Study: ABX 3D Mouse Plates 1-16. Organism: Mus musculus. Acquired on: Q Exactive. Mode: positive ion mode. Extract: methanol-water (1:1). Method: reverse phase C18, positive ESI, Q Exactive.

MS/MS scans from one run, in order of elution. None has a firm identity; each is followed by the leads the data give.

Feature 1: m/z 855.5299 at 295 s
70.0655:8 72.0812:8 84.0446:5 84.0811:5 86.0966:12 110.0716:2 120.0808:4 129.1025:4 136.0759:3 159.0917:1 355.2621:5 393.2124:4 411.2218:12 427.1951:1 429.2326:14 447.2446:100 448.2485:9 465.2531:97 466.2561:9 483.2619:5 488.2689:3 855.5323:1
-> Low-mass fragments fit 86.0966 C5H12N+, 72.0812 C4H10N+, 70.0655 C4H8N+.

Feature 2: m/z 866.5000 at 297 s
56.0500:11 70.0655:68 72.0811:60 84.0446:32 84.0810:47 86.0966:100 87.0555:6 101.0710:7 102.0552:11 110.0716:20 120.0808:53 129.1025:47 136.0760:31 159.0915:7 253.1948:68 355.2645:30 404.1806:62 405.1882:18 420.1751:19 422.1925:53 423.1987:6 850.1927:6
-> Low-mass fragments fit 159.0915 C10H11N2+, 136.0760 C8H10NO+, 120.0808 C8H10N+, 110.0716 C5H8N3+, 102.0552 C4H8NO2+, 101.0710 C4H9N2O+, 87.0555 C3H7N2O+, 86.0966 C5H12N+, 84.0810 C5H10N+, 84.0446 C4H6NO+, 72.0811 C4H10N+, 70.0655 C4H8N+, 56.0500 C3H6N+.

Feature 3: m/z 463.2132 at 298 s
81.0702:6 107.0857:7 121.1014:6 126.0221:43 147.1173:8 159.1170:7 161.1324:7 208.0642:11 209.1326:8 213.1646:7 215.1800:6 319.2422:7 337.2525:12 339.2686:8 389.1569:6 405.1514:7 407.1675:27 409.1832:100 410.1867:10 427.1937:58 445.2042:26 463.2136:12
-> Mass differences fit H2O to 445.2042, 2 H2O to 427.1937, 3 H2O to 409.1832. Low-mass fragments fit 161.1324 C12H17+, 159.1170 C12H15+, 147.1173 C11H15+, 121.1014 C9H13+, 107.0857 C8H11+, 81.0702 C6H9+.

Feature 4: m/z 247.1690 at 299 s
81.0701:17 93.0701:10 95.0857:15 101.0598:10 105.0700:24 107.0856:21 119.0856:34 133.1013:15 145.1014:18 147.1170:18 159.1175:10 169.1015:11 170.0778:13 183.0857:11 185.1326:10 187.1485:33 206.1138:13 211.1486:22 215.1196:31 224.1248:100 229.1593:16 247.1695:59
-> Ion formula C16H23O2+; adduct and structure open.
Peak formulas, by exact mass: 81.0701 = C6H9+; 93.0701 = C7H9+; 95.0857 = C7H11+; 101.0598 = C5H9O2+; 105.0700 = C8H9+; 107.0856 = C8H11+; 119.0856 = C9H11+; 133.1013 = C10H13+; 145.1014 = C11H13+; 147.1170 = C11H15+; 159.1175 = C12H15+ loss of C4H8O2; 169.1015 = C13H13+ loss of C3H10O2; 185.1326 = C14H17+ loss of C2H6O2; 187.1485 = C14H19+ loss of C2H4O2; 211.1486 = C16H19+ loss of 2 H2O; 229.1593 = C16H21O+ loss of H2O; 247.1695 = C16H23O2+ precursor

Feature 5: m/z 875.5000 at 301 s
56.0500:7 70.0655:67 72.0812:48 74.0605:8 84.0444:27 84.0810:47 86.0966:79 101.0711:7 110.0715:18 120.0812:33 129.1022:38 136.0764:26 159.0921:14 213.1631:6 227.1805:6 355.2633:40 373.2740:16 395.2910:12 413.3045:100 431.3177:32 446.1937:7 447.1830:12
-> Low-mass fragments fit 159.0921 C10H11N2+, 136.0764 C8H10NO+, 120.0812 C8H10N+, 110.0715 C5H8N3+, 101.0711 C4H9N2O+, 86.0966 C5H12N+, 84.0810 C5H10N+, 84.0444 C4H6NO+, 74.0605 C3H8NO+, 72.0812 C4H10N+, 70.0655 C4H8N+, 56.0500 C3H6N+.

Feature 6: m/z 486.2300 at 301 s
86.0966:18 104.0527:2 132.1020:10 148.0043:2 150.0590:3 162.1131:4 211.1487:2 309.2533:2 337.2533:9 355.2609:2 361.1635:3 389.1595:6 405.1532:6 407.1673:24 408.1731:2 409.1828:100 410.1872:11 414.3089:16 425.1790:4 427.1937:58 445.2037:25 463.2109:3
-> Low-mass fragments fit 132.1020 C6H14NO2+, 86.0966 C5H12N+. Candidate ion formulas, none certain: C27H36NO5S+ (score 0.11, explains 78%).

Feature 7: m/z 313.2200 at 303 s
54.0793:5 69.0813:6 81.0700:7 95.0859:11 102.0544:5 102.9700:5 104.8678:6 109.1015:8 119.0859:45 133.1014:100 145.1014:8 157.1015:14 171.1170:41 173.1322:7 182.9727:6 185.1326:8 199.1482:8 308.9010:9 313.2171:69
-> Low-mass fragments fit 109.1015 C8H13+, 102.0544 C4H8NO2+, 95.0859 C7H11+, 81.0700 C6H9+. Candidate ion formulas, none certain: C18H33O2S+ (score 0.12, explains 65%).

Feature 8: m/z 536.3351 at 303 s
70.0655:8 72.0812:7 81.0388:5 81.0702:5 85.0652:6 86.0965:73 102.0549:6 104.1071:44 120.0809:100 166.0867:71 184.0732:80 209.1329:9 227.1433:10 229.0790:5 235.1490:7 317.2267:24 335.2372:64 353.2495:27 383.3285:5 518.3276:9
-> Low-mass fragments fit 120.0809 C8H10N+, 104.1071 C5H14NO+, 102.0549 C4H8NO2+, 86.0965 C5H12N+, 85.0652 C5H9O+, 81.0702 C6H9+, 72.0812 C4H10N+, 70.0655 C4H8N+. Candidate ion formulas, none certain: C33H46NO5+ (score 0.42, explains 93%). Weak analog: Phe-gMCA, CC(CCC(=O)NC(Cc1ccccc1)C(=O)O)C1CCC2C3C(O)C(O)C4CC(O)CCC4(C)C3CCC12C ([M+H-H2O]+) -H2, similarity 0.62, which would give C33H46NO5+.

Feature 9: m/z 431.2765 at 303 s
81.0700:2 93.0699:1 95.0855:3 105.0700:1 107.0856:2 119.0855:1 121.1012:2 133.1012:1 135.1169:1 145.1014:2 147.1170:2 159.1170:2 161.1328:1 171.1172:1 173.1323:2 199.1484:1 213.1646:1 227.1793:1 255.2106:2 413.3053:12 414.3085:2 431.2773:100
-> Likely formula C24H40O5 ([M+Na]+, ion C24H40NaO5+). Class: Steroids and steroid derivatives.
Peak formulas, by exact mass: 81.0700 = C6H9+; 93.0699 = C7H9+; 95.0855 = C7H11+; 105.0700 = C8H9+; 107.0856 = C8H11+; 119.0855 = C9H11+; 121.1012 = C9H13+; 133.1012 = C10H13+; 135.1169 = C10H15+; 145.1014 = C11H13+; 147.1170 = C11H15+; 159.1170 = C12H15+; 161.1328 = C12H17+; 171.1172 = C13H15+; 173.1323 = C13H17+; 199.1484 = C15H19+; 213.1646 = C16H21+; 227.1793 = C17H23+; 255.2106 = C19H27+; 431.2773 = C24H40NaO5+ precursor
Chance of each structure for C24H40O5 [M+Na]+: cholic acid, CC(CCC(=O)O)C1CCC2C3C(O)CC4CC(O)CCC4(C)C3CC(O)C12C 14%; CC(C(=O)OCCO)C1CCC2C3C(O)CC4CC(O)CCC4(C)C3CCC12C 5%; 3alpha,11beta,12beta-Trihydroxy-5beta-cholan-24-oic Acid, CC(CCC(=O)O)C1CCC2C3CCC4CC(O)CCC4(C)C3C(O)C(O)C12C 4%; 6a,12a-Dihydroxylithocholic acid, CC(CCC(=O)O)C1CCC2C3CC(O)C4CC(O)CCC4(C)C3CC(O)C12C 4%; 1,3,12-Trihydroxycholan-24-oic acid, CC(CCC(=O)O)C1CCC2C3CCC4CC(O)CC(O)C4(C)C3CC(O)C12C 3%; other 70%

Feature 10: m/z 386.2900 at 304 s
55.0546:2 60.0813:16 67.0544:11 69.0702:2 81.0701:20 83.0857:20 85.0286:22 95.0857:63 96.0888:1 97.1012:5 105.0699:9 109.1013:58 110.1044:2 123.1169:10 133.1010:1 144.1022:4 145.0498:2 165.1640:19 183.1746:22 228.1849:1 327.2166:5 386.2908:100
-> Likely formula C21H39NO5 ([M+H]+, ion C21H40NO5+).
Peak formulas, by exact mass: 60.0813 = C3H10N+; 67.0544 = C5H7+; 81.0701 = C6H9+; 83.0857 = C6H11+; 85.0286 = C4H5O2+; 95.0857 = C7H11+; 97.1012 = C7H13+; 105.0699 = C8H9+; 109.1013 = C8H13+; 123.1169 = C9H15+; 144.1022 = C7H14NO2+; 165.1640 = C12H21+; 183.1746 = C12H23O+; 327.2166 = C18H31O5+ loss of C3H9N; 386.2908 = C21H40NO5+ precursor

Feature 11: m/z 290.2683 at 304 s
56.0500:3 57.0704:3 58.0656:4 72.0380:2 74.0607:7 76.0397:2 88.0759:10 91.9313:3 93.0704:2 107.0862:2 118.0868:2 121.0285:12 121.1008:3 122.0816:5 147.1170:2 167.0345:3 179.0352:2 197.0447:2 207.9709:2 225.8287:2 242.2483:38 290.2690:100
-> Likely formula C16H35NO3 ([M+H]+, ion C16H36NO3+). Class: Organonitrogen compounds. This scan alone may not settle the call.
Peak formulas, by exact mass: 56.0500 = C3H6N+; 57.0704 = C4H9+; 58.0656 = C3H8N+; 74.0607 = C3H8NO+; 76.0397 = C2H6NO2+; 88.0759 = C4H10NO+; 93.0704 = C7H9+; 107.0862 = C8H11+; 118.0868 = C5H12NO2+; 121.1008 = C9H13+; 122.0816 = C4H12NO3+; 147.1170 = C11H15+; 242.2483 = C15H32NO+ loss of CH4O2; 290.2690 = C16H36NO3+ precursor
Chance of each structure for C16H35NO3 [M+H]+: N,N-bis(2-hydroxyethyl)dodecan-1-amine oxide, CCCCCCCCCCCC[N+]([O-])(CCO)CCO 40%; other 60%

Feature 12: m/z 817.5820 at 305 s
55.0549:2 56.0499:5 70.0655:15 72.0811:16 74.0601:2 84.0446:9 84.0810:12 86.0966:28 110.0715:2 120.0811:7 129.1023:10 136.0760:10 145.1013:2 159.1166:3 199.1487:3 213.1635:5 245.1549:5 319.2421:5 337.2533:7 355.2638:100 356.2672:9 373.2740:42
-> Low-mass fragments fit 136.0760 C8H10NO+, 120.0811 C8H10N+, 86.0966 C5H12N+, 84.0810 C5H10N+, 84.0446 C4H6NO+, 72.0811 C4H10N+, 70.0655 C4H8N+.

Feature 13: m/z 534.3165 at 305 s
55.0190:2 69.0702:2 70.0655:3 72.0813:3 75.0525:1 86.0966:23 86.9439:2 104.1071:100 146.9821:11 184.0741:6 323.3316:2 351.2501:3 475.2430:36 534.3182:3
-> A weak lead: LPC 16:0;O, C24H50NO8P, [M+Na]+.
Peak formulas, by exact mass: 86.0966 = C5H12N+; 104.1071 = C5H14NO+; 146.9821 = C2H5NaO4P+; 475.2430 = C21H41NaO8P+ loss of C3H9N; 534.3182 = C24H50NNaO8P+ precursor

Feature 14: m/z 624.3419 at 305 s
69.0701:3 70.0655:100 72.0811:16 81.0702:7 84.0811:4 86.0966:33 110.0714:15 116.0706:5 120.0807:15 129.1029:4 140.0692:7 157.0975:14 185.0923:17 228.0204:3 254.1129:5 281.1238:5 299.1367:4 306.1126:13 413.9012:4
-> Low-mass fragments fit 157.0975 C7H13N2O2+, 120.0807 C8H10N+, 116.0706 C5H10NO2+, 110.0714 C5H8N3+, 86.0966 C5H12N+, 81.0702 C6H9+, 72.0811 C4H10N+, 70.0655 C4H8N+.

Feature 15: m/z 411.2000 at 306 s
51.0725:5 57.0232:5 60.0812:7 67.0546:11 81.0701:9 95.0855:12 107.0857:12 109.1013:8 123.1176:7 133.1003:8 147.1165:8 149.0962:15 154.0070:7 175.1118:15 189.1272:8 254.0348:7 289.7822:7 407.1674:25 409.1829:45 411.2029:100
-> Low-mass fragments fit 149.0962 C10H13O+, 147.1165 C11H15+, 123.1176 C9H15+, 109.1013 C8H13+, 107.0857 C8H11+, 95.0855 C7H11+, 81.0701 C6H9+, 67.0546 C5H7+, 60.0812 C3H10N+.

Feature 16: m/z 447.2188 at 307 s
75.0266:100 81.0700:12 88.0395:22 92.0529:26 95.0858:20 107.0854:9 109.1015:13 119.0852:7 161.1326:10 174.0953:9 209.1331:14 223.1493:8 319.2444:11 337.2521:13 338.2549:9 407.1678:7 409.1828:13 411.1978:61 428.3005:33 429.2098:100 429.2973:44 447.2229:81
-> Mass differences fit H2O to 429.2098, 2 H2O to 411.1978. Low-mass fragments fit 161.1326 C12H17+, 119.0852 C9H11+, 109.1015 C8H13+, 107.0854 C8H11+, 95.0858 C7H11+, 88.0395 C3H6NO2+, 81.0700 C6H9+.

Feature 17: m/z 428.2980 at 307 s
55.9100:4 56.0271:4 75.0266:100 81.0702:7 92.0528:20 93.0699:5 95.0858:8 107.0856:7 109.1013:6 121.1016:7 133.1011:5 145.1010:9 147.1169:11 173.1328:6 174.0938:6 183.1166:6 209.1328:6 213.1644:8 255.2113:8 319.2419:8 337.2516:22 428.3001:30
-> Tentative composition C27H42NOS+.
Peak formulas, by exact mass: 75.0266 = C3H7S+; 81.0702 = C6H9+; 92.0528 = C3H10NS+; 93.0699 = C7H9+; 95.0858 = C7H11+; 107.0856 = C8H11+; 109.1013 = C8H13+; 121.1016 = C9H13+; 133.1011 = C10H13+; 145.1010 = C11H13+; 147.1169 = C11H15+; 173.1328 = C13H17+; 183.1166 = C14H15+; 209.1328 = C16H17+; 213.1644 = C16H21+; 255.2113 = C19H27+; 319.2419 = C24H31+; 337.2516 = C24H33O+ loss of C3H9NS; 428.3001 = C27H42NOS+ precursor
Chance of each structure for C27H45NO3S [M+H-2H2O]+: CSCCNC(=O)CCC(C)C1CCC2C3C=CC4CC(O)CCC4(C)C3CC(O)C12C (in silico) 19%; other 81%

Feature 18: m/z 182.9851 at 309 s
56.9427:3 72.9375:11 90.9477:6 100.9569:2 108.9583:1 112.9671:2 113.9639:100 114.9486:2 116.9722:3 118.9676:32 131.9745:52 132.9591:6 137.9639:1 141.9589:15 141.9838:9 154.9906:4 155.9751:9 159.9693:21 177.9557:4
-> Likely inorganic or metal-containing ion.

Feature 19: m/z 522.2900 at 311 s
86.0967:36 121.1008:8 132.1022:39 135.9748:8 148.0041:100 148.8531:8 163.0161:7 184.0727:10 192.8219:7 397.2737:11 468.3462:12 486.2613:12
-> Low-mass fragments fit 132.1022 C6H14NO2+, 121.1008 C9H13+, 86.0967 C5H12N+.

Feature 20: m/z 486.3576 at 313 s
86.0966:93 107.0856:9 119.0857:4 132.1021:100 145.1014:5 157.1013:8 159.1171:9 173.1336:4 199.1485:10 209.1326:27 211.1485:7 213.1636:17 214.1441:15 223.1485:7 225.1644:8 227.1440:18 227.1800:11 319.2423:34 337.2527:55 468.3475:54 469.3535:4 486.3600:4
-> Likely Leucocholic acid, CC(C)CC(NC(=O)CCC(C)C1CCC2C3C(O)CC4CC(O)CCC4(C)C3CC(O)C12C)C(=O)O or a close isomer (C30H51NO6, [M+H-2H2O]+). Class: Steroids and steroid derivatives.
Peak formulas, by exact mass: 86.0966 = C5H12N+; 107.0856 = C8H11+; 119.0857 = C9H11+; 132.1021 = C6H14NO2+; 145.1014 = C11H13+; 157.1013 = C12H13+; 159.1171 = C12H15+; 173.1336 = C13H17+; 199.1485 = C15H19+; 209.1326 = C16H17+; 211.1485 = C16H19+; 213.1636 = C16H21+; 214.1441 = C11H20NO3+; 223.1485 = C17H19+; 225.1644 = C17H21+; 227.1440 = C16H19O+; 227.1800 = C17H23+; 337.2527 = C24H33O+; 468.3475 = C30H46NO3+ loss of H2O; 486.3600 = C30H48NO4+ precursor
Chance of each structure for C30H51NO6 [M+H-2H2O]+: Leucocholic acid, CC(C)CC(NC(=O)CCC(C)C1CCC2C3C(O)CC4CC(O)CCC4(C)C3CC(O)C12C)C(=O)O 47%; Ile-CA, CCC(C)C(NC(=O)CCC(C)C1CCC2C3C(O)CC4CC(O)CCC4(C)C3CC(O)C12C)C(=O)O 21%; other 32%

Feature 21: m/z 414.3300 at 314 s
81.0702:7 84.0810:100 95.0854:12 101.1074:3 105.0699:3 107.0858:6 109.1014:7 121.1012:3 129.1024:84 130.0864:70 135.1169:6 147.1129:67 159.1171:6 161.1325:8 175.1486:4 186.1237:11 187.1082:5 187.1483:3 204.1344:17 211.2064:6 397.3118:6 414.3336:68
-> Low-mass fragments fit 161.1325 C12H17+, 159.1171 C12H15+, 147.1129 C6H15N2O2+, 135.1169 C10H15+, 130.0864 C6H12NO2+, 109.1014 C8H13+, 107.0858 C8H11+, 95.0854 C7H11+, 84.0810 C5H10N+, 81.0702 C6H9+.

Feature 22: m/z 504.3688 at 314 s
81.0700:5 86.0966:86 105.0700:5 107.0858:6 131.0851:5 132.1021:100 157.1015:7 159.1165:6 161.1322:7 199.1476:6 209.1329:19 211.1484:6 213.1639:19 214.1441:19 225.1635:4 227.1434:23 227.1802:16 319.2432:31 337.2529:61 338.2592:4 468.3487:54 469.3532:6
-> Likely Leucocholic acid, CC(C)CC(NC(=O)CCC(C)C1CCC2C3C(O)CC4CC(O)CCC4(C)C3CC(O)C12C)C(=O)O or a close isomer (C30H51NO6, [M+H-H2O]+).
Peak formulas, by exact mass: 81.0700 = C6H9+; 86.0966 = C5H12N+; 105.0700 = C8H9+; 107.0858 = C8H11+; 131.0851 = C10H11+; 132.1021 = C6H14NO2+; 157.1015 = C12H13+; 159.1165 = C12H15+; 161.1322 = C12H17+; 199.1476 = C15H19+; 209.1329 = C16H17+; 211.1484 = C16H19+; 213.1639 = C16H21+; 214.1441 = C11H20NO3+; 225.1635 = C17H21+; 227.1434 = C16H19O+; 227.1802 = C17H23+; 468.3487 = C30H46NO3+ loss of 2 H2O
